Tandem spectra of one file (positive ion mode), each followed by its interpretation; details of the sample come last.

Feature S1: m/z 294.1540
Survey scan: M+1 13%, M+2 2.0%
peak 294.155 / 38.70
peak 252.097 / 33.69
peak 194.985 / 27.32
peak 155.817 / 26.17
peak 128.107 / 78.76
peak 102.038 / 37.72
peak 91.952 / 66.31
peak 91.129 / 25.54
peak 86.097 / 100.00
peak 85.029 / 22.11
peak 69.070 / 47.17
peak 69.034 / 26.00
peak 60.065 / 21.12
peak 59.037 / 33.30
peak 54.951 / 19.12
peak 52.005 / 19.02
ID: Best ion formula, uncertain: C12H24NO7+. A better scan would help confirm this. It comes off at 333 s. Energy setting: 53.
Peak assignments: m/z 69.034 C4H5O+; m/z 69.070 C5H9+; m/z 85.029 C4H5O2+; m/z 86.097 C5H12N+; m/z 128.107 C7H14NO+ (loss of C5H10O6); m/z 294.155 C12H24NO7+ precursor

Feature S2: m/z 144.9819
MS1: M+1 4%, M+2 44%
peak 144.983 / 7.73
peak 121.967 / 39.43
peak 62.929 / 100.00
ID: Likely inorganic or metal-containing ion. It comes off at 332 s. Energy setting: 53.

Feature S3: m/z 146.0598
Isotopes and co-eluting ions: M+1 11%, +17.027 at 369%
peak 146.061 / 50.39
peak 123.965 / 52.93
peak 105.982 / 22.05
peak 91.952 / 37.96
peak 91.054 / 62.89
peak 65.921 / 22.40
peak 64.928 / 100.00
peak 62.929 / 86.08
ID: Composition C9H8NO+; not identified further. A better scan would help confirm this. Much of the strong signal is not assigned to this ion. It comes off at 339 s. Energy setting: 53.

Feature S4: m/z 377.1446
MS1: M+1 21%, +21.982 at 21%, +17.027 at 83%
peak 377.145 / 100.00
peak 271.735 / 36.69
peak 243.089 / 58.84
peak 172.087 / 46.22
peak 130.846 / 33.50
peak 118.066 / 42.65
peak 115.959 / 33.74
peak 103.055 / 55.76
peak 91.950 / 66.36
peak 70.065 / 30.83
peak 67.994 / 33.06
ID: Best ion formula, uncertain: C17H21N4O6+. It comes off at 332 s. Energy setting: 53.
Peak assignments: m/z 70.065 C4H8N+; m/z 103.055 C8H7+; m/z 118.066 C8H8N+; m/z 172.087 C10H10N3+; m/z 243.089 C12H11N4O2+ (loss of C5H10O4); m/z 377.145 C17H21N4O6+ precursor

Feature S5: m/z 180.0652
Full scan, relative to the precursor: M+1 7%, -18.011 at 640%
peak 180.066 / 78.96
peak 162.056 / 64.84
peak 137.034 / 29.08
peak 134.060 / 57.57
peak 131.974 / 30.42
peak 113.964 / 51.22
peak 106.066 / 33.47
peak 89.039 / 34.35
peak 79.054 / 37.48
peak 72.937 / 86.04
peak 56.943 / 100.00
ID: Ion C9H10NO3+, likely [M+H]+ of C9H9NO3; structure open. It comes off at 336 s. Energy setting: 53.

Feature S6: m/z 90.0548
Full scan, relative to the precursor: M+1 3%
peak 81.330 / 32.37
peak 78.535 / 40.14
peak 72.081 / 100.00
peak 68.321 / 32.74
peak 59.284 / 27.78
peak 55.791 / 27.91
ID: Composition C3H8NO2+; not identified further. A better scan would help confirm this. Much of the strong signal is not assigned to this ion. It comes off at 336 s. Energy setting: 53.

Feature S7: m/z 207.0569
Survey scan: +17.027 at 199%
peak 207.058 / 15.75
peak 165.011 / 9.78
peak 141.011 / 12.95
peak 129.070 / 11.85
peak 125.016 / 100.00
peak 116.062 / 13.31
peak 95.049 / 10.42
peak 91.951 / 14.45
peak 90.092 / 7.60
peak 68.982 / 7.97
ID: Composition C12H12ClO+; not identified further. A better scan would help confirm this. It comes off at 333 s. Energy setting: 53.
Peak assignments: m/z 95.049 C6H7O+ (loss of C6H5Cl); m/z 116.062 C9H8+•; m/z 125.016 C7H6Cl+ (loss of C5H6O); m/z 129.070 C10H9+ (loss of C2H3ClO); m/z 141.011 C7H6ClO+ (loss of C5H6); m/z 165.011 C9H6ClO+ (loss of C3H6); m/z 207.058 C12H12ClO+ precursor
Chance of each structure for C12H13ClO2 [M+H-H2O]+: 2-(2-chlorophenyl)-2-hydroxycyclohexan-1-one, O=C1CCCCC1(O)c1ccccc1Cl (0.14); none of these (0.86)

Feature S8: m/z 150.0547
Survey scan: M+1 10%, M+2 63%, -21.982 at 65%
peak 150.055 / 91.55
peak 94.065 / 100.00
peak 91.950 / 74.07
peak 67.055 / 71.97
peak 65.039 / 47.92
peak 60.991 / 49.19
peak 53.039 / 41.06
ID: Tentatively Pyridoxal, Cc1ncc(CO)c(C=O)c1O or a related isomer (C8H9NO3, [M+H-H2O]+). It comes off at 330 s. Energy setting: 53.
Peak assignments: m/z 53.039 C4H5+ (loss of C4H3NO2); m/z 65.039 C5H5+ (loss of C3H3NO2); m/z 67.055 C5H7+ (loss of C3HNO2); m/z 94.065 C6H8N+ (loss of C2O2); m/z 150.055 C8H8NO2+ precursor
Chance of each structure for C8H9NO3 [M+H-H2O]+: Pyridoxal, Cc1ncc(CO)c(C=O)c1O (0.25); 4,6-dimethyl-2-oxo-1H-pyridine-3-carboxylic acid, Cc1cc(C)c(C(=O)O)c(=O)[nH]1 (0.04); none of these (0.71)

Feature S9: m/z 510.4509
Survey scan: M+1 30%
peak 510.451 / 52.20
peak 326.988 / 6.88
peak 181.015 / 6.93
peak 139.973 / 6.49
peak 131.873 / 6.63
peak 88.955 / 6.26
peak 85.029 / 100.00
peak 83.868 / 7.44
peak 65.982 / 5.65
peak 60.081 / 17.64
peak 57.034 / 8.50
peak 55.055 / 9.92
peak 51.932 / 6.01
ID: Composition C31H60NO4+; not identified further. A better scan would help confirm this. It comes off at 330 s. Energy setting: 53.
Peak assignments: m/z 55.055 C4H7+; m/z 57.034 C3H5O+; m/z 60.081 C3H10N+; m/z 85.029 C4H5O2+; m/z 510.451 C31H60NO4+ precursor

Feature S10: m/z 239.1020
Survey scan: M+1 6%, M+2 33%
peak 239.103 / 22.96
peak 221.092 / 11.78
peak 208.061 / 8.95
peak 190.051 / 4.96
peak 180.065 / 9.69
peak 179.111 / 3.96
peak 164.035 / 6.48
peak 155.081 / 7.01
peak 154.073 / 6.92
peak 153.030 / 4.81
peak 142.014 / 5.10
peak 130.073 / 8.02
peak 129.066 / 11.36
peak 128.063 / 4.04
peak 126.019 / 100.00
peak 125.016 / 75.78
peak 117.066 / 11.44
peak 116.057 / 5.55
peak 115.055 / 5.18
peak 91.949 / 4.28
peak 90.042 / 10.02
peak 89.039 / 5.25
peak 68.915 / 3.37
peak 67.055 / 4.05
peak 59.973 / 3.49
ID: Composition C13H17ClNO+; not identified further. The selected precursor is its M+1 isotope peak. It comes off at 329 s. Energy setting: 53.

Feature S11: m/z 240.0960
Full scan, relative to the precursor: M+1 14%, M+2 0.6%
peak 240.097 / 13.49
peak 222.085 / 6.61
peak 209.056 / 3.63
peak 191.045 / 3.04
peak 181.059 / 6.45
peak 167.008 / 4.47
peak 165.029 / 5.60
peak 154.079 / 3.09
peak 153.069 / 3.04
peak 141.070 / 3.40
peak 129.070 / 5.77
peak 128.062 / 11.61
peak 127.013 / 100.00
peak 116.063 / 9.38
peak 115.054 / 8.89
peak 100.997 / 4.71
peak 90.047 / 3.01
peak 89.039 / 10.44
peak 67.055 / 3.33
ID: Composition C13H17ClNO+; not identified further. The selected precursor is its M+2 isotope peak. It comes off at 329 s. Energy setting: 53.

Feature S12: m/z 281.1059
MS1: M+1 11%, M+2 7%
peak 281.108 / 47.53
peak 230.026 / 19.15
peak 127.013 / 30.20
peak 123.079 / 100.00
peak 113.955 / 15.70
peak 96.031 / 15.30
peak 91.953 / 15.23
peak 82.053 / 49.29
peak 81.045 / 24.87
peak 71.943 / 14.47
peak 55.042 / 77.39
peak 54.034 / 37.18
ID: Ion C12H17N4O2S+, likely [M+H]+ of C12H16N4O2S; structure open. It comes off at 330 s. Energy setting: 53.
Peak assignments: m/z 54.034 C3H4N+; m/z 81.045 C4H5N2+; m/z 123.079 C6H9N3+•; m/z 281.108 C12H17N4O2S+ precursor
Chance of each structure for C12H16N4O2S [M+H]+: Cc1ncc(Cn2c(C)c(CCO)sc2=O)c(N)n1 (0.50); none of these (0.50)

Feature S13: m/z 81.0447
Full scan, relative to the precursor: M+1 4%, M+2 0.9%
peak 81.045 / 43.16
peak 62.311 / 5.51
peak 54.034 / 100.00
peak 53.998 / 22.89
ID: Ion C4H5N2+, likely [M+H]+ of C4H4N2; structure open. It comes off at 339 s. Energy setting: 53.
Peak assignments: m/z 54.034 C3H4N+ (loss of HCN); m/z 81.045 C4H5N2+ precursor
Chance of each structure for C4H4N2 [M+H]+: Pyrimidine, c1cncnc1 (0.29); Pyridazine, c1ccnnc1 (0.07); Pyrazine, c1cnccn1 (0.07); none of these (0.57)

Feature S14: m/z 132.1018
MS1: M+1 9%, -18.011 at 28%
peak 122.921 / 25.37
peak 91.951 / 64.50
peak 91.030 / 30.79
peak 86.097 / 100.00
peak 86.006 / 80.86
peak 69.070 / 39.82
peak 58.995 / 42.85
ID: Ion C6H14NO2+, likely [M+H]+ of C6H13NO2; structure open. Much of the strong signal is not assigned to this ion. It comes off at 336 s. Energy setting: 53.

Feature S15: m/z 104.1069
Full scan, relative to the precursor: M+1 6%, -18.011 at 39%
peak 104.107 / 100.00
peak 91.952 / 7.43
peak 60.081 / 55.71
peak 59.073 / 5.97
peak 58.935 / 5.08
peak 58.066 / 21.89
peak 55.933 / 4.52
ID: Tentatively Choline, C[N+](C)(C)CCO or a related isomer (C5H14NO, [M]+). It comes off at 333 s. Energy setting: 53.
Peak assignments: m/z 58.066 C3H8N+ (loss of C2H6O); m/z 60.081 C3H10N+ (loss of C2H4O); m/z 104.107 C5H14NO+ precursor
Chance of each structure for C5H14NO [M]+: Choline, C[N+](C)(C)CCO (0.46); none of these (0.54)

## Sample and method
Species: Rattus norvegicus
Acquired on: Thermo Q Exactive Orbitrap
Study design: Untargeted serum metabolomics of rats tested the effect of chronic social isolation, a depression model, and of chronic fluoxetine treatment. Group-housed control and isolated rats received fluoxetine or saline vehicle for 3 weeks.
Sample: material: serum; health: chronic social isolation (depression model); time: 3 weeks treatment; treatment: vehicle (saline); chromatography: HILIC; SeQuant ZIC-HILIC (150 x 2.1mm,5um)
Title: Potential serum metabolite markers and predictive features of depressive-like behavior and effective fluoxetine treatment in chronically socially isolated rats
